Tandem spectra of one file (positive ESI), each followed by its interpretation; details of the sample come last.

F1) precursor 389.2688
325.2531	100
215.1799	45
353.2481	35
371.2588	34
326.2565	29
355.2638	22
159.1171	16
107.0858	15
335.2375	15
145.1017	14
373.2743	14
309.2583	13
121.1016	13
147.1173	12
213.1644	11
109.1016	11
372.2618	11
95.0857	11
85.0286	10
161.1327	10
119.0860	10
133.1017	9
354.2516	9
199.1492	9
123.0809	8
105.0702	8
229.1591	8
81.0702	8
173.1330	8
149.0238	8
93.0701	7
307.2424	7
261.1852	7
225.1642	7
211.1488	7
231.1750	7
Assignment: Tentatively 3,12-Diketocholanic acid, CC(CCC(=O)O)C1CCC2C3CCC4CC(=O)CCC4(C)C3CC(=O)C12C or a related isomer (C24H36O4, [M+H]+). Likely class: Steroids and steroid derivatives. Retention 4.6 min.
Assigned peaks: 371.2588: C24H35O3+ (loss of H2O); 353.2481: C24H33O2+ (loss of 2 H2O); 335.2375: C24H31O+ (loss of 3 H2O); 325.2531: C23H33O+ (loss of CH2O2 + H2O); 309.2583: C23H33+ (loss of CH4O4); 307.2424: C23H31+ (loss of CH6O4); 261.1852: C17H25O2+; 231.1750: C16H23O+; 229.1591: C16H21O+; 225.1642: C17H21+; 215.1799: C16H23+; 213.1644: C16H21+; 211.1488: C16H19+; 199.1492: C15H19+; 173.1330: C13H17+; 161.1327: C12H17+; 159.1171: C12H15+; 149.0238: C8H5O3+; 147.1173: C11H15+; 145.1017: C11H13+; 133.1017: C10H13+; 123.0809: C8H11O+; 121.1016: C9H13+; 119.0860: C9H11+; 109.1016: C8H13+; 107.0858: C8H11+; 105.0702: C8H9+; 95.0857: C7H11+; 93.0701: C7H9+; 85.0286: C4H5O2+; 81.0702: C6H9+
Chance of each structure for C24H36O4 [M+H]+: 3,12-Diketocholanic acid, CC(CCC(=O)O)C1CCC2C3CCC4CC(=O)CCC4(C)C3CC(=O)C12C: 0.40; 7,12-Dioxo-5beta-cholan-24-oic acid, CC(CCC(=O)O)C1CCC2C3C(=O)CC4CCCCC4(C)C3CC(=O)C12C: 0.04; something else: 0.56

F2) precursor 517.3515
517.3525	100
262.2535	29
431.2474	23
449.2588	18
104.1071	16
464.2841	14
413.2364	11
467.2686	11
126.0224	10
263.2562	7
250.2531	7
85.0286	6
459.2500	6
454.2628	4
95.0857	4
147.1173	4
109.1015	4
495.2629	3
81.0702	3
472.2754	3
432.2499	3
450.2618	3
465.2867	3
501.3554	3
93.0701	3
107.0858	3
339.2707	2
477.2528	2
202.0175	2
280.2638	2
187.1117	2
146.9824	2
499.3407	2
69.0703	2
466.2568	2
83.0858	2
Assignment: Best ion formula, uncertain: C29H50NaO6+. Another ion of the same compound would help confirm this. Much of the strong signal is not assigned to this ion. Retention 4.6 min.

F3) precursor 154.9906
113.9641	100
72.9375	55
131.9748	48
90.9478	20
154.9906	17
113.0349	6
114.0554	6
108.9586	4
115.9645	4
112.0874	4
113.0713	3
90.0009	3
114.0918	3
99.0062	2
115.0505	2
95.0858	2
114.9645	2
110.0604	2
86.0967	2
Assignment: Likely inorganic or metal-containing ion. Retention 4.7 min.

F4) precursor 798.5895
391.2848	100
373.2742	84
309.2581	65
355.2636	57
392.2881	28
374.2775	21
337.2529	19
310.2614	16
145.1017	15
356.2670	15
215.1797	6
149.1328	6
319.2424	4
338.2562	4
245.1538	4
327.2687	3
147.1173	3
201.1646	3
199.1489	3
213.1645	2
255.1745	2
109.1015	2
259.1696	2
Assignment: [2M+NH4]+ of C24H38O4; probably 12-Ketolithocholic acid, CC(CCC(=O)O)C1CCC2C3CCC4CC(O)CCC4(C)C3CC(=O)C12C or a near isomer. Another ion of the same compound would help confirm this. Retention 4.7 min.
Assigned peaks: 391.2848: C24H39O4+; 373.2742: C24H37O3+; 355.2636: C24H35O2+; 337.2529: C24H33O+; 319.2424: C24H31+; 309.2581: C23H33+; 215.1797: C16H23+; 149.1328: C11H17+; 145.1017: C11H13+

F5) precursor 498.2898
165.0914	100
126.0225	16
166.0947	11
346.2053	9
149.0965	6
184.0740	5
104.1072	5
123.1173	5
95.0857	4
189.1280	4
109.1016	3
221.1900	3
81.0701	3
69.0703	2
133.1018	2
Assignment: C26H44NO6S+; most likely C26H43NO6S as [M+H]+. No structure assigned. Likely class: Prenol lipids. Retention 4.7 min.
Assigned peaks: 346.2053: C17H32NO4S+; 189.1280: C13H17O+; 165.0914: C10H13O2+; 149.0965: C10H13O+; 126.0225: C2H8NO3S+; 123.1173: C9H15+; 104.1072: C5H14NO+; 95.0857: C7H11+
Chance of each structure for C26H43NO6S [M+H]+: Cc1c(C)c2c(c(C)c1O)CCC(C)(CCCC(C)CCCC(C)C(=O)NCCS(=O)(=O)O)O2 (in silico): 0.16; something else: 0.84

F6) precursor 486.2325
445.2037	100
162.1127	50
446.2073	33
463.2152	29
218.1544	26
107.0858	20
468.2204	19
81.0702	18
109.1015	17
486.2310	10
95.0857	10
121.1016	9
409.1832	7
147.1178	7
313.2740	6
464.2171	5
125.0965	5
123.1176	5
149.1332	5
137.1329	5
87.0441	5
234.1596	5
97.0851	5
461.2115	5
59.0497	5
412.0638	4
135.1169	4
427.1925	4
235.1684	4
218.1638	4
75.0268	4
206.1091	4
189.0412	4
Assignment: Small ions: 162.1127 C7H16NO3+, 149.1332 C11H17+, 147.1178 C11H15+, 137.1329 C10H17+, 125.0965 C8H13O+, 123.1176 C9H15+, 121.1016 C9H13+, 109.1015 C8H13+, 107.0858 C8H11+, 95.0857 C7H11+, 81.0702 C6H9+. No formula scored well. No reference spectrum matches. Retention 4.7 min.

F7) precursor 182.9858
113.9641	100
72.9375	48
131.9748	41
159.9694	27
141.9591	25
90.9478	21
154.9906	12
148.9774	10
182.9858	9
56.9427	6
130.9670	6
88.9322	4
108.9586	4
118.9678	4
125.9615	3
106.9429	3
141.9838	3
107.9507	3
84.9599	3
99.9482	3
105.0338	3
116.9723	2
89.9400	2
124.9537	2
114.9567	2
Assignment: Likely inorganic or metal-containing ion. Retention 4.7 min.

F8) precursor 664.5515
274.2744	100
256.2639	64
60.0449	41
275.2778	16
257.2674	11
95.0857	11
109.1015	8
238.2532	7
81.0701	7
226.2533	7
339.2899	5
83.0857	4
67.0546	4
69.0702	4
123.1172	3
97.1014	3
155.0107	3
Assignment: Best ion formula, uncertain: C40H74NO6+. Retention 4.7 min.
Assigned peaks: 339.2899: C21H39O3+; 274.2744: C16H36NO2+; 256.2639: C16H34NO+; 238.2532: C16H32N+; 226.2533: C15H32N+; 109.1015: C8H13+; 95.0857: C7H11+; 83.0857: C6H11+; 81.0701: C6H9+; 60.0449: C2H6NO+

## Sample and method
Organism or sample type: Mus musculus
Acquired on: Q-Exactive
Preparation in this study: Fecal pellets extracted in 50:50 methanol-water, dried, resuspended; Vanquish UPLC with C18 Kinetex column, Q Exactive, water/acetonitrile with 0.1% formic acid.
Sample: material: feces
Project: assorted dataset
